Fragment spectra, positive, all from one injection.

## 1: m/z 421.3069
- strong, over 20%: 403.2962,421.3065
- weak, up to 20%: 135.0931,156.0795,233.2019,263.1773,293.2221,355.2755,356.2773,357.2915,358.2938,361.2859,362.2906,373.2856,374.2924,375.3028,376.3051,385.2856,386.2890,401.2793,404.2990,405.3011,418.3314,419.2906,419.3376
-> Precursor loses H2O to 403.2962, 2 H2O to 385.2856, C2H4O2 to 361.2859, CH2O2 + H2O to 357.2915. No formula scored well. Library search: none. Retention 6.9 min.

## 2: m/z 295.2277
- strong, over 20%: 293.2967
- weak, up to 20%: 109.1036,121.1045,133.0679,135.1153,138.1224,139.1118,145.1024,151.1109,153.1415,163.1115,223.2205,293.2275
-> The ion is C18H31O3+. A better scan would help confirm this. Much of the strong signal is not assigned to this ion. Retention 6.2 min.

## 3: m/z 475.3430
- strong, over 20%: 95.0855 [C7H11+],119.0856 [C9H11+],147.1178 [C11H15+],173.1339 [C13H17+],175.1483 [C13H19+],294.2797,315.2340 [C21H31O2+],411.3278 [C28H43O2+ loss of CH2O2 + H2O],421.3104 [C29H41O2+ loss of 3 H2O],439.3199
- weak, up to 20%: 107.0864 [C8H11+],133.1007,145.1029 [C11H13+],149.1337 [C11H17+],159.1189 [C12H15+],161.1339 [C12H17+],165.1281 [C11H17O+],187.1474,189.1271,203.1413,264.2679,271.2071 [C19H27O+],276.2723,279.2101,295.2841,297.2221 [C21H29O+],393.3194 [C28H41O+ loss of CH6O4],403.2969
-> Best ion formula, uncertain: C29H47O5+. This spectrum alone may not be enough to confirm it. Confidence 0.55. Retention 6.2 min.

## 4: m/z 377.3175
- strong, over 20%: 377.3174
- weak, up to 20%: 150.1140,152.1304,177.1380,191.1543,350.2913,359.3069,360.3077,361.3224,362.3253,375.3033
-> The ion is C23H41N2O2+. Retention 6.2 min.

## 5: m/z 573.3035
- strong, over 20%: 313.2751 [C19H37O3+],314.2785
- weak, up to 20%: 155.0110 [C3H8O5P+],239.2383 [C16H31O+]
-> Probably LPI 16:0, C25H49O12P, as [M+H]+. Confidence 0.90. Retention 6.7 min.

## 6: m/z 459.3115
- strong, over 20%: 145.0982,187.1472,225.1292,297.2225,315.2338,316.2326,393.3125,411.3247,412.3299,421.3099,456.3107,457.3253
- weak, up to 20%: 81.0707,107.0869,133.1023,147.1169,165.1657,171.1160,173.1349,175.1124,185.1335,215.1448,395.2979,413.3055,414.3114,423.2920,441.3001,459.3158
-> The ion is C28H43O5+. Retention 6.1 min.

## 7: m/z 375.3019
- strong, over 20%: 375.3019 [precursor]
- weak, up to 20%: 149.1085 [C9H13N2+],150.1157 [C9H14N2+•],151.1224,163.1252,175.1235 [C11H15N2+],176.1312 [C11H16N2+•],177.1375,189.1401 [C12H17N2+],190.1436,203.1543 [C13H19N2+],277.1931 [C16H25N2O2+ loss of C7H14],357.2907 [C23H37N2O+ loss of H2O],358.2917,359.3043,373.2841
-> Best ion formula, uncertain: C23H39N2O2+. Confidence 0.70. Retention 6.0 min.

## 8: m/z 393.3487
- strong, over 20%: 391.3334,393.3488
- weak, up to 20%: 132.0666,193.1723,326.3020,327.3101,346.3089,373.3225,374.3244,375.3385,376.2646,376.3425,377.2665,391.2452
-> Precursor loses H2O to 375.3385. Ranked ion formulas (unconfirmed): C24H45N2O2+ 0.95. If right, neutral C24H44N2O2, [M+H]+. Assuming C24H45N2O2+: fragments: 375.3385 C24H43N2O+, 193.1723 C12H21N2+. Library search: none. Retention 6.6 min.

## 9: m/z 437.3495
- strong, over 20%: 158.0934 [C6H12N3O2+],175.1198 [C6H15N4O2+],437.3490 [precursor]
- weak, up to 20%: 70.0658 [C4H8N+],95.0870 [C7H11+],109.1027 [C8H13+],112.0884 [C5H10N3+],114.1039 [C5H12N3+],115.0871 [C5H11N2O+],116.0715 [C5H10NO2+],121.1017 [C9H13+],130.0978 [C5H12N3O+],133.0988 [C5H13N2O2+],159.0946,176.1229,263.2348 [C13H31N2O3+],334.3141 [C22H40NO+],377.3188 [C23H41N2O2+ loss of CH4N2O],378.3017 [C23H40NO3+ loss of CH5N3],379.3040,420.3244 [C24H42N3O3+ loss of NH3],421.3275
-> A weak lead: FA 18:2 amide of arginine, C24H44N4O3, [M+H]+. Confidence 0.50. Retention 6.6 min.

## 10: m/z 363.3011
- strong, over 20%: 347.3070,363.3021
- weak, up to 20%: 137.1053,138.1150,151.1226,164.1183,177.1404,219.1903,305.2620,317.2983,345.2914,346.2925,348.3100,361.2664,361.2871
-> Precursor loses H2O to 345.2914. Ranked ion formulas (unconfirmed): C22H39N2O2+ 0.95. If right, neutral C22H38N2O2, [M+H]+. Assuming C22H39N2O2+: main product ions: 345.2914 C22H37N2O+, 317.2983 C21H37N2+, 305.2620 C19H33N2O+, 177.1404 C11H17N2+. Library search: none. Retention 6.1 min.

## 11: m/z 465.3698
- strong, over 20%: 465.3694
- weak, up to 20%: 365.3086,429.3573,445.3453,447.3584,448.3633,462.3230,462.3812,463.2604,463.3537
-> Ranked ion formulas (unconfirmed): C27H49N2O4+ 0.93. If right, neutral C27H48N2O4, [M+H]+. Assuming C27H49N2O4+: fragments: 447.3584 C27H47N2O3+, 365.3086 C23H41O3+. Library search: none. Retention 6.2 min.

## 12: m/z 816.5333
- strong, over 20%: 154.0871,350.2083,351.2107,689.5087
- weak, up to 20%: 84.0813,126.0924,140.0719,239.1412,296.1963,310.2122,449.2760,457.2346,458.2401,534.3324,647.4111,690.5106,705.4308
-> Fragments with one fitting formula: 140.0719 C7H10NO2+, 84.0813 C5H10N+. No formula scored well. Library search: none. Retention 7.1 min.

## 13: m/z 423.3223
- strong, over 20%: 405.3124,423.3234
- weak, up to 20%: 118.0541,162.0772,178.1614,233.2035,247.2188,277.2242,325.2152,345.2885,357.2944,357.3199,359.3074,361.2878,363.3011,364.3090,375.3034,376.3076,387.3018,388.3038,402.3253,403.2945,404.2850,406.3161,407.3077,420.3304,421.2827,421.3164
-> Precursor loses H2O to 405.3124, 2 H2O to 387.3018, C2H4O2 to 363.3011. Ranked ion formulas (unconfirmed): C24H43N2O4+ 0.91. If right, neutral C24H42N2O4, [M+H]+. Assuming C24H43N2O4+: assigned ions: 405.3124 C24H41N2O3+, 387.3018 C24H39N2O2+, 375.3034 C23H39N2O2+, 363.3011 C22H39N2O2+, 361.2878 C22H37N2O2+, 359.3074 C23H39N2O+, 357.2944 C23H37N2O+, 325.2152 C17H29N2O4+, 247.2188 C16H27N2+, 233.2035 C15H25N2+, 178.1614 C12H20N+, 162.0772 C6H12NO4+. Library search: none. Retention 6.5 min.

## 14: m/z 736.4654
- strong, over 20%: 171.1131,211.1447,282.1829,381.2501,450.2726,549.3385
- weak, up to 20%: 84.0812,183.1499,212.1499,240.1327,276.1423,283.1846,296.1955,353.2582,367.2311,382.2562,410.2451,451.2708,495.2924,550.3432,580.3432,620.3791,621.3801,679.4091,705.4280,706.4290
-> Precursor loses CH5N to 705.4280. Fragments with one fitting formula: 84.0812 C5H10N+. No formula scored well. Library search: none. Retention 6.1 min.

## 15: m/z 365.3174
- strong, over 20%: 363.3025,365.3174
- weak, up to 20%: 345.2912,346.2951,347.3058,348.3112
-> Likely formula C22H40N2O2 ([M+H]+, ion C22H41N2O2+). Retention 6.1 min.

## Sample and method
Source given for the study: food metagenome
MS platform: maXis
Preparation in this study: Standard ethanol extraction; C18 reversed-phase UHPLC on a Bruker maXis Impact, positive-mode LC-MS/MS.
Material: Truffle & Salt
Method: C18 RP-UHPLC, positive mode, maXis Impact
Extract: ethanol
Dataset: GFOP - Food - Plate10 complex condiments
MassIVE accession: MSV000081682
